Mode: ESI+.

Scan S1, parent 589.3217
productMz: 125.096; RelativeIntensity: 15; assignment: C8H13O+ / productMz: 157.085; RelativeIntensity: 18; assignment: C8H13O3+ / productMz: 189.114; RelativeIntensity: 30 / productMz: 213.111; RelativeIntensity: 39; assignment: C11H17O4+ / productMz: 227.127; RelativeIntensity: 71; assignment: C12H19O4+
productMz: 245.138; RelativeIntensity: 17; assignment: C12H21O5+ / productMz: 365.195; RelativeIntensity: 19; assignment: C20H29O6+ / productMz: 383.204; RelativeIntensity: 35; assignment: C20H31O7+ / productMz: 397.225; RelativeIntensity: 32 / productMz: 401.219; RelativeIntensity: 100
productMz: 402.224; RelativeIntensity: 21 / productMz: 415.234; RelativeIntensity: 34 / productMz: 553.299; RelativeIntensity: 35; assignment: C29H45O10+ (2 H2O lost) / productMz: 571.311; RelativeIntensity: 59; assignment: C29H47O11+ (H2O lost)
Assignment: The ion is C29H49O12+. It comes off at 294 s.

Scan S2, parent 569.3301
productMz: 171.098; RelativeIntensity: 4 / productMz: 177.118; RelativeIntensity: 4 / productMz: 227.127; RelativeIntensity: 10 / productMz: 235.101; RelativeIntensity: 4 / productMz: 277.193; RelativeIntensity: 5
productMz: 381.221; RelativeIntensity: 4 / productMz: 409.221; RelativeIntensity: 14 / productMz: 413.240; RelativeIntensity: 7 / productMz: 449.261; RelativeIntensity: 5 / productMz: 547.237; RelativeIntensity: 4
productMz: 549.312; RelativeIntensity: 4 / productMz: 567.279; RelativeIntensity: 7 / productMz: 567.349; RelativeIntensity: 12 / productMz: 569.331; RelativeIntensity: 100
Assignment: Tentative composition C28H50NaO10+. Another ion of the same compound would help confirm this. It comes off at 294 s.

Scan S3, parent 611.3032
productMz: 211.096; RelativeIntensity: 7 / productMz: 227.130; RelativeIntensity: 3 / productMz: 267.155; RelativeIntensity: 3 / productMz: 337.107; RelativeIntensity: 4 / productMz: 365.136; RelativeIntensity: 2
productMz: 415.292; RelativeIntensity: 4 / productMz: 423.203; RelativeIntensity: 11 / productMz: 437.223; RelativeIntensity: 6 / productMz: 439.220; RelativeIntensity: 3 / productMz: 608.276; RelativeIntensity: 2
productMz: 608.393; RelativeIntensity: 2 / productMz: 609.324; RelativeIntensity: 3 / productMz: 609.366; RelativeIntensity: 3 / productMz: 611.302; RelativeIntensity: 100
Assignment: The ion is C29H48NaO12+. This scan alone may not settle the call. It comes off at 295 s.

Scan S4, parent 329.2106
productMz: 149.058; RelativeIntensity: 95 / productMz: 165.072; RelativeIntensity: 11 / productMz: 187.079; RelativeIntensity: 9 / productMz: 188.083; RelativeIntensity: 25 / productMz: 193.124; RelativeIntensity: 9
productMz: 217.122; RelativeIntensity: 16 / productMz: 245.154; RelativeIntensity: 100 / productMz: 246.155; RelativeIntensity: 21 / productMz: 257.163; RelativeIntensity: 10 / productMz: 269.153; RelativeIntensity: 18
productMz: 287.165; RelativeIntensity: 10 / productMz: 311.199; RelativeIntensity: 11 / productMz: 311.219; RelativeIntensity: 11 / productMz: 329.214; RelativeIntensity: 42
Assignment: Tentative composition C21H29O3+. It comes off at 295 s.

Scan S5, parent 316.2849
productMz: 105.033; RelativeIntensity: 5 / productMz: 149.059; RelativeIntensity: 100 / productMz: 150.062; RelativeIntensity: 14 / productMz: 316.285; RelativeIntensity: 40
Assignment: Tentative composition C18H38NO3+. It comes off at 298 s.

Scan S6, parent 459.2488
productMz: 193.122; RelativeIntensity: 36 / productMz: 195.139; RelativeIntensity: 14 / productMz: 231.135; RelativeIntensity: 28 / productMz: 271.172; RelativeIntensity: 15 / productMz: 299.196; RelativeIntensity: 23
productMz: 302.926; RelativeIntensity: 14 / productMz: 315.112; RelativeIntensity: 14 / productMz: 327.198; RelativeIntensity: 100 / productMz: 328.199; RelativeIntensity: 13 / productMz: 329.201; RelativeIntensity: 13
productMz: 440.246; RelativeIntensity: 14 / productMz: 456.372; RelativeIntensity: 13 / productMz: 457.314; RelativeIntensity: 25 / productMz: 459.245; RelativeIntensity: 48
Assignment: Tentative composition C25H35N2O6+. It comes off at 299 s.

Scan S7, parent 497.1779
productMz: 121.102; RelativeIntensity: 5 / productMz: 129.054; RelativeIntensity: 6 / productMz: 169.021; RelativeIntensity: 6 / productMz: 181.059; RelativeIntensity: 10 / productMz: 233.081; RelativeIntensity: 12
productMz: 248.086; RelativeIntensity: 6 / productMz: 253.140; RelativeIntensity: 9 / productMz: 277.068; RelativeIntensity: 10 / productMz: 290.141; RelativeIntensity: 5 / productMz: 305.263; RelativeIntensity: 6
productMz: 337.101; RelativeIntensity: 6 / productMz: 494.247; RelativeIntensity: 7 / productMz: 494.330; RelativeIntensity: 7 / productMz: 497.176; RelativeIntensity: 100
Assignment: Tentative composition C25H30NaO9+. This scan alone may not settle the call. It comes off at 299 s.

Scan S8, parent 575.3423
productMz: 125.097; RelativeIntensity: 38; assignment: C8H13O+ / productMz: 171.101; RelativeIntensity: 27; assignment: C9H15O3+ / productMz: 189.112; RelativeIntensity: 45; assignment: C9H17O4+ / productMz: 227.128; RelativeIntensity: 82 / productMz: 245.135; RelativeIntensity: 39
productMz: 337.105; RelativeIntensity: 24 / productMz: 369.228; RelativeIntensity: 50 / productMz: 370.229; RelativeIntensity: 22 / productMz: 387.238; RelativeIntensity: 100; assignment: C20H35O7+ (C9H16O4 lost) / productMz: 388.243; RelativeIntensity: 25
productMz: 415.232; RelativeIntensity: 62; assignment: C21H35O8+ (C8H16O3 lost) / productMz: 539.320; RelativeIntensity: 40; assignment: C29H47O9+ (2 H2O lost) / productMz: 557.332; RelativeIntensity: 86; assignment: C29H49O10+ (H2O lost) / productMz: 558.334; RelativeIntensity: 30
Assignment: Tentative composition C29H51O11+. It comes off at 299 s.

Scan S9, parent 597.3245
productMz: 125.095; RelativeIntensity: 1; assignment: C8H13O+ / productMz: 211.096; RelativeIntensity: 2; assignment: C11H15O4+ / productMz: 227.130; RelativeIntensity: 2 / productMz: 245.137; RelativeIntensity: 1 / productMz: 246.145; RelativeIntensity: 1
productMz: 387.236; RelativeIntensity: 2 / productMz: 409.218; RelativeIntensity: 8; assignment: C20H34NaO7+ (C9H16O4 lost) / productMz: 410.218; RelativeIntensity: 3 / productMz: 415.234; RelativeIntensity: 1 / productMz: 437.213; RelativeIntensity: 4; assignment: C21H34NaO8+ (C8H16O3 lost)
productMz: 559.347; RelativeIntensity: 1 / productMz: 560.703; RelativeIntensity: 1 / productMz: 595.347; RelativeIntensity: 10 / productMz: 597.325; RelativeIntensity: 100; assignment: C29H50NaO11+ precursor
Assignment: The ion is C29H50NaO11+. Another ion of the same compound would help confirm this. It comes off at 299 s.

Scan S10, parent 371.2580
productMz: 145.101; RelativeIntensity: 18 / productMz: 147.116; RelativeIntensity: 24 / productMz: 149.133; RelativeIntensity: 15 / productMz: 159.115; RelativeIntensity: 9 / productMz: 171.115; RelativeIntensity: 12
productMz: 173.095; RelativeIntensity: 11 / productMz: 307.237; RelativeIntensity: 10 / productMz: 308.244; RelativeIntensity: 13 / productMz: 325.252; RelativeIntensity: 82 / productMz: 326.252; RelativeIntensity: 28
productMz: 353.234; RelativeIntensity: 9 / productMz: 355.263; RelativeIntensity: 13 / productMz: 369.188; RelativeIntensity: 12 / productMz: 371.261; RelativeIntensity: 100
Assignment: Precursor loses CH2O2 to 325.252. Small ions: 149.133 C11H17+, 147.116 C11H15+, 145.101 C11H13+. It comes off at 300 s.

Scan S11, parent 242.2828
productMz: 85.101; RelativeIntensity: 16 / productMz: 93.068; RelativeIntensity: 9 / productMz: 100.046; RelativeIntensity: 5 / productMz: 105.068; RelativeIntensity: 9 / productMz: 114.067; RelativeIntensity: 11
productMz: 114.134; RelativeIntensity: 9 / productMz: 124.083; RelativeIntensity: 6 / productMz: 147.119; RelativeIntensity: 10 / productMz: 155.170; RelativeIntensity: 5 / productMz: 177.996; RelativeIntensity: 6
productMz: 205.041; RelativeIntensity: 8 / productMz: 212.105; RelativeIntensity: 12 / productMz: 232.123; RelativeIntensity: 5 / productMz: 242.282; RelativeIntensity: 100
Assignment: Tentative composition C16H36N+. This scan alone may not settle the call. It comes off at 302 s.

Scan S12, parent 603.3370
productMz: 125.096; RelativeIntensity: 19; assignment: C8H13O+ / productMz: 153.091; RelativeIntensity: 9; assignment: C9H13O2+ / productMz: 171.101; RelativeIntensity: 17; assignment: C9H15O3+ / productMz: 189.112; RelativeIntensity: 37; assignment: C9H17O4+ / productMz: 227.126; RelativeIntensity: 92; assignment: C12H19O4+
productMz: 245.139; RelativeIntensity: 9 / productMz: 397.221; RelativeIntensity: 59; assignment: C21H33O7+ / productMz: 398.224; RelativeIntensity: 15 / productMz: 415.231; RelativeIntensity: 100; assignment: C21H35O8+ (C9H16O4 lost) / productMz: 416.238; RelativeIntensity: 28; assignment: C21H36O8+•
productMz: 567.316; RelativeIntensity: 48; assignment: C30H47O10+ (2 H2O lost) / productMz: 568.314; RelativeIntensity: 10 / productMz: 585.327; RelativeIntensity: 46; assignment: C30H49O11+ (H2O lost) / productMz: 586.327; RelativeIntensity: 17
Assignment: Tentative composition C30H51O12+. It comes off at 304 s.

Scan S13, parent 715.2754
productMz: 137.056; RelativeIntensity: 5 / productMz: 145.028; RelativeIntensity: 14; assignment: C9H5O2+ / productMz: 177.054; RelativeIntensity: 100; assignment: C10H9O3+ feruloyl acylium / productMz: 178.058; RelativeIntensity: 12 / productMz: 327.159; RelativeIntensity: 11; assignment: C20H23O4+
Assignment: Likely COc1cc(C=CC(=O)OCC(Cc2ccc(O)c(OC)c2)C(COC(=O)C=Cc2ccc(O)c(OC)c2)Cc2ccc(O)c(OC)c2)ccc1O (C40H42O12, [M+H]+). Class: Dibenzylbutane lignans. It comes off at 305 s.
Ranked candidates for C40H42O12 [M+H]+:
  71% COc1cc(C=CC(=O)OCC(Cc2ccc(O)c(OC)c2)C(COC(=O)C=Cc2ccc(O)c(OC)c2)Cc2ccc(O)c(OC)c2)ccc1O
  4% COc1ccc(C=CC(=O)OCC(Cc2ccc(O)c(OC)c2)C(COC(=O)C=Cc2ccc(O)c(OC)c2)Cc2ccc(O)c(OC)c2)cc1O
  25% something else

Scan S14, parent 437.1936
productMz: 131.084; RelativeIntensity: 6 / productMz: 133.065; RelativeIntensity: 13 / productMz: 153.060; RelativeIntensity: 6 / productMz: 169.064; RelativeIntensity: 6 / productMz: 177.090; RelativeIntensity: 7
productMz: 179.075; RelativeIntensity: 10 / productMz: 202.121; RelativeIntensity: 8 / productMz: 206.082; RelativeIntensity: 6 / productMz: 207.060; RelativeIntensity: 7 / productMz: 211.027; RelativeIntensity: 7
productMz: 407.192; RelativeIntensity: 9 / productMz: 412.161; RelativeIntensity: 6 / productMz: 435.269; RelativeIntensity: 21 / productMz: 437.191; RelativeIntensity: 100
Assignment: Tentative composition C24H30NaO6+. This scan alone may not settle the call. It comes off at 305 s.

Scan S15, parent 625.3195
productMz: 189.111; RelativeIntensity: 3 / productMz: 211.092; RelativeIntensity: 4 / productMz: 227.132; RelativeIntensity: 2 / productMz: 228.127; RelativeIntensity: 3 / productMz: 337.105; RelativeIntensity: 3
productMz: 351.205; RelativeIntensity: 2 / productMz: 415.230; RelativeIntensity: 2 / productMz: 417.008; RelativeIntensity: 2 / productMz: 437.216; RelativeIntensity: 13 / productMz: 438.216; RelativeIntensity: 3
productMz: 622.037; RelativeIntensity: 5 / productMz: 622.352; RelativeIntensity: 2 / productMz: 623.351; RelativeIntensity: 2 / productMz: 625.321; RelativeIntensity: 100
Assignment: Tentative composition C30H50NaO12+. This scan alone may not settle the call. It comes off at 306 s.

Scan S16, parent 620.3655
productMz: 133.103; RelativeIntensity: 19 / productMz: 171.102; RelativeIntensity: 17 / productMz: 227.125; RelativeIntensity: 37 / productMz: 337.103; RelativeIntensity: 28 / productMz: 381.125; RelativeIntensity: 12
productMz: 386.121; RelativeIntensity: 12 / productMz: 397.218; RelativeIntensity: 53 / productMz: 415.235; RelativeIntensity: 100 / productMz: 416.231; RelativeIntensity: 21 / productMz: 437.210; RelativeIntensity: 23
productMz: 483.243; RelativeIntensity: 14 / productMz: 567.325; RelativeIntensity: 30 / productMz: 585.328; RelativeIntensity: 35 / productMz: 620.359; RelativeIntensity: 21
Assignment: Tentative composition C30H54NO12+. This scan alone may not settle the call. It comes off at 306 s.

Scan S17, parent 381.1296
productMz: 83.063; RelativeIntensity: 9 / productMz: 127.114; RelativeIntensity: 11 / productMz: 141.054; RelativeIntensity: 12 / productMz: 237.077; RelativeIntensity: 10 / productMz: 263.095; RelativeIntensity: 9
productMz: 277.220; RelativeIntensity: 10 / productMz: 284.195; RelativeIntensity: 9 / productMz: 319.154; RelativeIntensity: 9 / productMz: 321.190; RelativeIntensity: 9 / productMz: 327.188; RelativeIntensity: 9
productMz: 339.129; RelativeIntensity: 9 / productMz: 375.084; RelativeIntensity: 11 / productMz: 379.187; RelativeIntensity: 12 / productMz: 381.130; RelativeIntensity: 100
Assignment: Tentative composition C20H22NaO6+. This scan alone may not settle the call. It comes off at 307 s.

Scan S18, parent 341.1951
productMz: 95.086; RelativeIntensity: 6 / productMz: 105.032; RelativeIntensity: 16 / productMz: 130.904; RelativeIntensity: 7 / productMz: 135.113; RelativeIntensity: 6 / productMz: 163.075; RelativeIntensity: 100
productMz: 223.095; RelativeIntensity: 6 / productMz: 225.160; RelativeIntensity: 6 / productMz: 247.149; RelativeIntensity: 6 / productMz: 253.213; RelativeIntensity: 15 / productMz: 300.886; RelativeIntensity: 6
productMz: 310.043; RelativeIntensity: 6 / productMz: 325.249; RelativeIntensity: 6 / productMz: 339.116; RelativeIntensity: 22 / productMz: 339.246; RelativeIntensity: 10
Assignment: Small ions: 95.086 C7H11+. Tentative formulas, best first: C18H29O6+ (score 0.09, explains 28%). It comes off at 309 s.

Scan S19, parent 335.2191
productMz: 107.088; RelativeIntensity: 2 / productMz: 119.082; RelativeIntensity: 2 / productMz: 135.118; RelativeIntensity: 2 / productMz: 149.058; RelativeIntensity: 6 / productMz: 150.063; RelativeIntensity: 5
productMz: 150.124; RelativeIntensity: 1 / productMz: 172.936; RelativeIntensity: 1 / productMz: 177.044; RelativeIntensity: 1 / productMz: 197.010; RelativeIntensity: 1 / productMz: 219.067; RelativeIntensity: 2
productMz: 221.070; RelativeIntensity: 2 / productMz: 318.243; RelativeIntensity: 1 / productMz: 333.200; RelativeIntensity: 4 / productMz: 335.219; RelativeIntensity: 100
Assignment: Tentative composition C18H32NaO4+. This scan alone may not settle the call. It comes off at 312 s.

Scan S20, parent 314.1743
productMz: 131.049; RelativeIntensity: 14; assignment: C9H7O+ (C10H17NO2 lost) / productMz: 149.060; RelativeIntensity: 100; assignment: C9H9O2+ (C10H15NO lost) / productMz: 150.064; RelativeIntensity: 6 / productMz: 161.061; RelativeIntensity: 8 / productMz: 277.213; RelativeIntensity: 6
productMz: 295.229; RelativeIntensity: 7 / productMz: 314.175; RelativeIntensity: 30; assignment: C19H24NO3+ precursor
Assignment: The ion is C19H24NO3+. Class: Benzodioxoles. This scan alone may not settle the call. It comes off at 314 s.

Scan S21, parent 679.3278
productMz: 288.293; RelativeIntensity: 5 / productMz: 335.216; RelativeIntensity: 8 / productMz: 337.105; RelativeIntensity: 40; assignment: C20H17O5+ / productMz: 338.107; RelativeIntensity: 10 / productMz: 365.135; RelativeIntensity: 100
productMz: 365.195; RelativeIntensity: 5; assignment: C20H29O6+ / productMz: 366.138; RelativeIntensity: 18 / productMz: 415.285; RelativeIntensity: 6 / productMz: 679.328; RelativeIntensity: 21; assignment: C33H52NaO13+ precursor
Assignment: Tentative composition C33H52NaO13+. Another ion of the same compound would help confirm this. It comes off at 314 s.

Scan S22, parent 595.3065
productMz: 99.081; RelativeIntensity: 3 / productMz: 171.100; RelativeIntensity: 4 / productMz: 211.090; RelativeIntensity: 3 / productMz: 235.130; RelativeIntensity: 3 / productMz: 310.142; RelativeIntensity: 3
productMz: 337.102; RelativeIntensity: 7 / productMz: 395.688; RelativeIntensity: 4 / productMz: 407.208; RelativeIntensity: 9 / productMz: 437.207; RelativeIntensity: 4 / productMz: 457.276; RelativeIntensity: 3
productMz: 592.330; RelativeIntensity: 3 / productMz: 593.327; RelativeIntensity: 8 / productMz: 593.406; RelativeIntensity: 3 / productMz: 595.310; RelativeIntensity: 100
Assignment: Small ions: 99.081 C6H11O+. It comes off at 314 s.

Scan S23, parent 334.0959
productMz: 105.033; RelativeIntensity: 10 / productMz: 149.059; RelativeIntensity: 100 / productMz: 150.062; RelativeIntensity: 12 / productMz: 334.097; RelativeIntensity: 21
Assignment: Unassigned. It comes off at 318 s.

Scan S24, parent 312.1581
productMz: 105.033; RelativeIntensity: 12; assignment: C7H5O+ / productMz: 112.075; RelativeIntensity: 14; assignment: C6H10NO+ / productMz: 131.049; RelativeIntensity: 5; assignment: C9H7O+ (C10H15NO2 lost) / productMz: 141.070; RelativeIntensity: 26; assignment: C11H9+ (C8H13NO3 lost) / productMz: 149.059; RelativeIntensity: 100; assignment: C9H9O2+ (C10H13NO lost)
productMz: 169.064; RelativeIntensity: 32; assignment: C12H9O+ (C7H13NO2 lost) / productMz: 197.060; RelativeIntensity: 12; assignment: C13H9O2+ (C6H13NO lost) / productMz: 199.075; RelativeIntensity: 10; assignment: C13H11O2+ (C6H11NO lost) / productMz: 227.070; RelativeIntensity: 46; assignment: C14H11O3+ (C5H11N lost) / productMz: 312.160; RelativeIntensity: 51; assignment: C19H22NO3+ precursor
Assignment: [M+H]+ of C19H21NO3; best candidate, uncertain: Piperettine, O=C(C=CC=CC=Cc1ccc2c(c1)OCO2)N1CCCCC1. Class: Benzodioxoles. It comes off at 319 s.
Ranked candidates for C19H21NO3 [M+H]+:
  68% Piperettine, O=C(C=CC=CC=Cc1ccc2c(c1)OCO2)N1CCCCC1
  32% something else

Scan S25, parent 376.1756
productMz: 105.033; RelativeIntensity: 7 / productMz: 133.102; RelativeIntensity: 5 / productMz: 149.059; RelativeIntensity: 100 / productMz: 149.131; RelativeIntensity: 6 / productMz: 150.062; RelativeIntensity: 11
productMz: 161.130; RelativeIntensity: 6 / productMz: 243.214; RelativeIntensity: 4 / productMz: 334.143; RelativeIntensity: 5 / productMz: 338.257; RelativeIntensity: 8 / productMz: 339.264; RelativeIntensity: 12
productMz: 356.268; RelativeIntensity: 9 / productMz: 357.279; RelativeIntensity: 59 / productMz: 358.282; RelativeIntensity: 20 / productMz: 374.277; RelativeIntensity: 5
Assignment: The ion is C20H26NO6+. This scan alone may not settle the call. Some main peaks are unassigned, so the spectrum may be mixed. It comes off at 319 s.

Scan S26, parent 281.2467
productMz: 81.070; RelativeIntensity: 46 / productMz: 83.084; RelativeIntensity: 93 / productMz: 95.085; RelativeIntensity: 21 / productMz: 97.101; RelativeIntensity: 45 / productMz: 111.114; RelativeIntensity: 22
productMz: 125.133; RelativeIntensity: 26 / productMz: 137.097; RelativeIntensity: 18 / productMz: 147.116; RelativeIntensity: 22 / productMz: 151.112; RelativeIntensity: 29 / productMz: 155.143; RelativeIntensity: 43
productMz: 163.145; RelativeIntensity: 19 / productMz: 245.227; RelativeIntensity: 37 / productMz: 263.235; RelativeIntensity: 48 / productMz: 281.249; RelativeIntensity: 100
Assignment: Precursor loses H2O to 263.235. Small ions: 97.101 C7H13+, 95.085 C7H11+. It comes off at 320 s.

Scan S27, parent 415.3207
productMz: 101.068; RelativeIntensity: 6 / productMz: 119.089; RelativeIntensity: 5 / productMz: 134.069; RelativeIntensity: 4 / productMz: 147.120; RelativeIntensity: 4 / productMz: 149.058; RelativeIntensity: 18
productMz: 159.119; RelativeIntensity: 12 / productMz: 213.164; RelativeIntensity: 7; assignment: C16H21+ / productMz: 227.179; RelativeIntensity: 5; assignment: C17H23+ (C10H20O3 lost) / productMz: 255.211; RelativeIntensity: 4; assignment: C19H27+ (C8H16O3 lost) / productMz: 289.210; RelativeIntensity: 6
productMz: 397.310; RelativeIntensity: 100; assignment: C27H41O2+ (H2O lost) / productMz: 398.313; RelativeIntensity: 20 / productMz: 413.305; RelativeIntensity: 11 / productMz: 415.318; RelativeIntensity: 49; assignment: C27H43O3+ precursor
Assignment: Tentatively trihydroxycholestanoic acid, CC(CCCC(C)C1CCC2C3C(O)CC4CC(O)CCC4(C)C3CC(O)C12C)C(=O)O or a related isomer (C27H46O5, [M+H-2H2O]+). Class: Steroids and steroid derivatives. This scan alone may not settle the call. It comes off at 322 s.

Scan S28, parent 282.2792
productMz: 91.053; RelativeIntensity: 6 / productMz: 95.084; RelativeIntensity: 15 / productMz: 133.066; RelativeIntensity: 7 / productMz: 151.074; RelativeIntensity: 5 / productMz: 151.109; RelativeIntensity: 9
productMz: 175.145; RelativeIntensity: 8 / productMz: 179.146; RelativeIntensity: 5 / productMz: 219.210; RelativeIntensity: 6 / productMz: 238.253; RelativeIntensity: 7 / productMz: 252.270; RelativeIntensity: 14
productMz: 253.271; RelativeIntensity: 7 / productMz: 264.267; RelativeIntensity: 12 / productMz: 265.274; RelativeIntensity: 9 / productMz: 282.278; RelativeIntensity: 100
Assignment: Tentative composition C18H36NO+. It comes off at 323 s.

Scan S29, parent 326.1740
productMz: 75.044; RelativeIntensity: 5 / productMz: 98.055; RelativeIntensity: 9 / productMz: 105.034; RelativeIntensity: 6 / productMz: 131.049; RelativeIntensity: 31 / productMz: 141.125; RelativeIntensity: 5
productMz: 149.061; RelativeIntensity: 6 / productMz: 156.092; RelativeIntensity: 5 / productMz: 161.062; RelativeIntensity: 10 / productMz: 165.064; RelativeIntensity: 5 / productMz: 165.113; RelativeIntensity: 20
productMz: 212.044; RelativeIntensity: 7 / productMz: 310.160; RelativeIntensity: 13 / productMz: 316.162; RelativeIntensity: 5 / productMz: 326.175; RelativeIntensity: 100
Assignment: Tentative composition C20H24NO3+. This scan alone may not settle the call. It comes off at 323 s.

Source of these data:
Organism or sample type: Homo sapiens
Acquired on: maXis
Study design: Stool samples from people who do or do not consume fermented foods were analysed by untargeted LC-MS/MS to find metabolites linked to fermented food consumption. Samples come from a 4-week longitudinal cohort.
Material: feces
Title: Danone fermentation study
Accession: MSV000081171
